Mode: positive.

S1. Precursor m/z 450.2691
{"peakList": {"99.998": 6,"125.093": 9,"135.079": [6, "C9H11O+"],"152.055": [7, "C4H10NO5+"],"153.091": 9,"171.101": [25, "C9H15O3+"],"180.104": 6,"189.110": [19, "C9H17O4+"],"227.127": [72, "C12H19O4+"],"228.136": [14, "C15H18NO+"],"245.072": 9,"245.140": [40, "C15H19NO2+•"],"246.072": 6,"246.143": 6,"249.151": 7,"271.199": 6,"294.171": 8,"322.203": 6,"383.667": 8,"397.221": 29,"398.231": 7,"415.233": 100,"416.236": 23,"431.308": 7,"432.132": 6,"433.313": 6,"440.232": 7,"447.293": 10}}
Annotation: Ion formula C21H40NO9+; adduct and structure open. Class: Glycerolipids. This scan alone may not settle the call. RT = 4.2 min

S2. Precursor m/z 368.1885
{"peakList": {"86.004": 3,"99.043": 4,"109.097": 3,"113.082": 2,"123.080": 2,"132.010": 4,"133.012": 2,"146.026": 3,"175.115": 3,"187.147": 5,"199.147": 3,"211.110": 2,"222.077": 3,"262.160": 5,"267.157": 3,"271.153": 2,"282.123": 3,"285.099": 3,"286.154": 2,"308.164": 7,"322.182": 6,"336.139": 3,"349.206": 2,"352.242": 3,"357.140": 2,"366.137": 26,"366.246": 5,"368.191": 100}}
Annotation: Precursor loses CH2O2 to 322.182, C2H4O2 to 308.164. Fragments with one fitting formula: 123.080 C8H11O+. Formula: undetermined. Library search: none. RT = 4.3 min

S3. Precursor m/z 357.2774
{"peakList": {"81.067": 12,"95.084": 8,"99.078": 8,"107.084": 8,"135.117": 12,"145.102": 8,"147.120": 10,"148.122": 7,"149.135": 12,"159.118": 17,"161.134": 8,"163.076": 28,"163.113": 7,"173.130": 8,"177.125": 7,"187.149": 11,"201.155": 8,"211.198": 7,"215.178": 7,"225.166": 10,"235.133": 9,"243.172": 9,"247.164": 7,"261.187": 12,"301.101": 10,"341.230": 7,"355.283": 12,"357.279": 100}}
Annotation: Fragments with one fitting formula: 95.084 C7H11+. Formula: undetermined. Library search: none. RT = 4.3 min

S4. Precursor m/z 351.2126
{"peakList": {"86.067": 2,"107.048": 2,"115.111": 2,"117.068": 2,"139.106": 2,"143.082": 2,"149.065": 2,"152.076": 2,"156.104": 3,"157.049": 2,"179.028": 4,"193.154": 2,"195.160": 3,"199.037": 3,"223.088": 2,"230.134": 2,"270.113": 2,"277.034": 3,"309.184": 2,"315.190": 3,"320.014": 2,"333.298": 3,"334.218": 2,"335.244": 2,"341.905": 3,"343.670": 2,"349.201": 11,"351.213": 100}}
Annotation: Tentative composition C18H32NaO5+. This ion alone may not settle the call. RT = 4.3 min

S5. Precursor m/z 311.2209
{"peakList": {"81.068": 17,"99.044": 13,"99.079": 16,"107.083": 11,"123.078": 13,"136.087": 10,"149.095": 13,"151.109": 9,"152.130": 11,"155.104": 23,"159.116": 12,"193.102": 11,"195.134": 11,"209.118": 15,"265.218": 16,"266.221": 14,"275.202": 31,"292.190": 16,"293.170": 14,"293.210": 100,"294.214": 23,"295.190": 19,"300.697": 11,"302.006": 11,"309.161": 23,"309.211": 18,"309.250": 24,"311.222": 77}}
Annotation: Fragments with one fitting formula: 99.044 C5H7O2+. Formula: undetermined. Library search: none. RT = 4.3 min

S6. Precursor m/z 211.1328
{"peakList": {"95.086": [4, "C7H11+"],"105.032": [18, "C7H5O+"],"149.059": [100, "C9H9O2+"],"150.061": 5,"193.121": [19, "C12H17O2+"],"205.048": 3,"211.133": [33, "precursor"]}}
Annotation: C12H19O3+; most likely C12H18O3 as [M+H]+. No structure assigned. This scan alone may not settle the call. RT = 4.3 min

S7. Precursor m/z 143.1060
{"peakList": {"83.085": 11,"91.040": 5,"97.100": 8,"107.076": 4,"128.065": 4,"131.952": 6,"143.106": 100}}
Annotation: C8H15O2+; most likely C8H14O2 as [M+H]+. No structure assigned. RT = 4.3 min

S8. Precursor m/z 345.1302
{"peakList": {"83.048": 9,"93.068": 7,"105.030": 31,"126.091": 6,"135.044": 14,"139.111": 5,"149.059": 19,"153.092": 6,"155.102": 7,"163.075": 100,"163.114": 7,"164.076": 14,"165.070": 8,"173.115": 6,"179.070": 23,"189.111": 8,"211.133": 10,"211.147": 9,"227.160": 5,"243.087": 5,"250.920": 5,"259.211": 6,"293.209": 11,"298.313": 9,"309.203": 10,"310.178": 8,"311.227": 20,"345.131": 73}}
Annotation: Fragments with one fitting formula: 139.111 C9H15O+, 126.091 C7H12NO+, 83.048 C5H7O+. Formula: undetermined. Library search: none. RT = 4.3 min

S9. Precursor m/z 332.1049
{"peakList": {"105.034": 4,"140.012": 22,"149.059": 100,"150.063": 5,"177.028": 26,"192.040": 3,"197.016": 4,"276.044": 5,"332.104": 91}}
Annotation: Ranked ion formulas (unconfirmed): C16H18N3O3S+, score 0.16. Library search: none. RT = 4.3 min

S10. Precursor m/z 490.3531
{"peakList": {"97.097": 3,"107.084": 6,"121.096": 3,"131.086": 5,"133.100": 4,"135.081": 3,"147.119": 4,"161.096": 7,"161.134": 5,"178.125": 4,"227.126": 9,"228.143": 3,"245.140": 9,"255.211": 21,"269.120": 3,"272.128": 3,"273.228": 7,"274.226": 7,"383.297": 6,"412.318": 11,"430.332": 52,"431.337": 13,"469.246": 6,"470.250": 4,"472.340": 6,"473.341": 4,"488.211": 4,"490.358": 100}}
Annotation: Precursor loses H2O to 472.340. Fragments with one fitting formula: 133.100 C10H13+, 121.096 C4H13N2O2+, 107.084 C8H11+. Formula: undetermined. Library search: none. RT = 4.3 min

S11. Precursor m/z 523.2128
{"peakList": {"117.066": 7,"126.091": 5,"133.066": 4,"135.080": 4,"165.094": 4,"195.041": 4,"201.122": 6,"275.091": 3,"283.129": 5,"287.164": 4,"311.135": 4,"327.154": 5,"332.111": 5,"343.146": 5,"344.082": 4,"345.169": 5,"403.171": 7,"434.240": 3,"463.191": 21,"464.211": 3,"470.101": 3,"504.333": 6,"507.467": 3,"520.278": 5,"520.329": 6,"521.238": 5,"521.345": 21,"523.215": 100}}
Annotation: Precursor loses C6H12O6 to 343.146. Fragments with one fitting formula: 135.080 C9H11O+, 126.091 C7H12NO+. Formula: undetermined. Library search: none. RT = 4.4 min

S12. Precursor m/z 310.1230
{"peakList": {"100.020": [47, "C4H6NS+"],"116.015": [39, "C4H6NOS+"],"118.031": [23, "C4H8NOS+"],"119.033": 4,"166.956": [100, "C3H4O4PS+"],"167.959": 7,"184.967": 8,"195.116": 4,"197.997": [10, "C4H9NO4PS+"],"223.018": [26, "C7H12O4PS+"],"254.061": 18,"255.062": 4,"265.226": 8,"279.078": 4,"293.216": 7,"308.186": 4,"308.216": 5,"310.125": [29, "precursor"]}}
Annotation: C12H25NO4PS+; most likely C12H24NO4PS as [M+H]+. No structure assigned. RT = 4.4 min

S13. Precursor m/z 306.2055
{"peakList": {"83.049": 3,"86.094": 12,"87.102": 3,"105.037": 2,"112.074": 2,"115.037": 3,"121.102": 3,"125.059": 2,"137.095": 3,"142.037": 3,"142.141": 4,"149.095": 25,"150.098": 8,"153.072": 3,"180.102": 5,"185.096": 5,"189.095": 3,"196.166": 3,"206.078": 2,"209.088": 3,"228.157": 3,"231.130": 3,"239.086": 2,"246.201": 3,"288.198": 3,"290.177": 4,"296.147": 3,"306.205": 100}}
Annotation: C18H28NO3+; most likely C18H27NO3 as [M+H]+. No structure assigned. RT = 4.4 min

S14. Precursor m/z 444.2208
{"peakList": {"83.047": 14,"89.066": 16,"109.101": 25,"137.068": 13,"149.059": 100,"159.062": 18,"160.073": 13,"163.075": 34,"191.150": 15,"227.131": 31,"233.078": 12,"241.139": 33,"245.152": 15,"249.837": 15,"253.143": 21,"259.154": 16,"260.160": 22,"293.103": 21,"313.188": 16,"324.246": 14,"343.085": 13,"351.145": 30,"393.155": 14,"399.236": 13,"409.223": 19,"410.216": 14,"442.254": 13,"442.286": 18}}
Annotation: Tentative composition C21H34NO9+. This ion alone may not settle the call. RT = 4.4 min

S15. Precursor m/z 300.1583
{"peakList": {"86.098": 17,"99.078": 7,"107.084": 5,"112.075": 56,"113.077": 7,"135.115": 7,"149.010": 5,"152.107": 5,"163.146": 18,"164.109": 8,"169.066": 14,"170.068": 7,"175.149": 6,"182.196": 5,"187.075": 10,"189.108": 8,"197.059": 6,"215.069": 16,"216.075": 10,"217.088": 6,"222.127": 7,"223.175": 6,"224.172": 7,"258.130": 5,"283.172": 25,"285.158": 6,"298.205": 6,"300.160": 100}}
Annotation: Fragments with one fitting formula: 163.146 C12H19+, 152.107 C9H14NO+, 135.115 C10H15+, 112.075 C6H10NO+, 107.084 C8H11+. Formula: undetermined. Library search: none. RT = 4.4 min

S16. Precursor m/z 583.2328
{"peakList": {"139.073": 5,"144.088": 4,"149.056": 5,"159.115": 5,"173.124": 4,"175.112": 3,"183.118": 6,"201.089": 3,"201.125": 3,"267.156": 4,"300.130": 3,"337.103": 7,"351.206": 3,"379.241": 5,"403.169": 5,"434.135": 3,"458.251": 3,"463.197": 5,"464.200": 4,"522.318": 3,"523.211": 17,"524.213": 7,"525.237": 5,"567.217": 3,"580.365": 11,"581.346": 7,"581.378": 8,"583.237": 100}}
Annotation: Precursor loses C2H4O2 to 523.211, C6H12O6 to 403.169. Fragments with one fitting formula: 159.115 C12H15+. Formula: undetermined. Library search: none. RT = 4.4 min

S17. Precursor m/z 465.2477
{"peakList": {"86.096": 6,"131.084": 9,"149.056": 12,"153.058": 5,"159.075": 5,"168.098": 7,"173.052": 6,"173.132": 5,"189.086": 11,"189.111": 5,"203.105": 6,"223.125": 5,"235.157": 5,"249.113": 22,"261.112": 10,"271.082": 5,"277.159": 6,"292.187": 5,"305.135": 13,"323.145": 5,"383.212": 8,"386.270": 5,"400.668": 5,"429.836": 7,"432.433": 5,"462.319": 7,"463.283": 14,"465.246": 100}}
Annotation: Fragments with one fitting formula: 159.075 C6H11N2O3+, 131.084 C10H11+, 86.096 C5H12N+. Commonly read as 86.096 (leucine or isoleucine immonium), though other structures fit. Formula: undetermined. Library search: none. RT = 4.4 min

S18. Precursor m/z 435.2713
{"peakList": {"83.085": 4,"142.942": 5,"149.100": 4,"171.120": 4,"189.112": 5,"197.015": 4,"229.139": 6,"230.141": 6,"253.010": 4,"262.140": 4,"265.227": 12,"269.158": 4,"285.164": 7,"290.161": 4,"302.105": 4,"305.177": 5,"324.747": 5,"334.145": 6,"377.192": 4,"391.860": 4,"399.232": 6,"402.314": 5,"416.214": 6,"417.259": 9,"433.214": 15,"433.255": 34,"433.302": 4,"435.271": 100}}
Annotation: Tentative composition C25H39O6+. This scan alone may not settle the call. RT = 4.4 min

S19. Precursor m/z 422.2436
{"peakList": {"119.084": 4,"126.094": 6,"130.065": [100, "C9H8N+"],"131.068": 4,"149.059": [4, "C9H9O2+"],"168.101": [31, "C9H14NO2+"],"169.103": 5,"180.103": 22,"197.133": 3,"221.117": [4, "C13H17O3+"],"241.193": [4, "C18H25+"],"263.114": 3,"282.078": 4,"293.186": [53, "C19H23N3+•"],"294.191": 5,"295.184": 4,"305.177": 8,"349.287": 5,"385.311": 13,"386.308": 5,"403.317": 9,"420.293": 3}}
Annotation: C25H32N3O3+; most likely C25H31N3O3 as [M+H]+. No structure assigned. RT = 4.4 min

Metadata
Organism: Homo sapiens
Acquired on: maXis
Study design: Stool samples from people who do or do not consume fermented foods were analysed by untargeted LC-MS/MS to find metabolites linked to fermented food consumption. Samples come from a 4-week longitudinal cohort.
Material: feces
Title: Danone fermentation study
Tags: fecal, fermentation, fermented foods
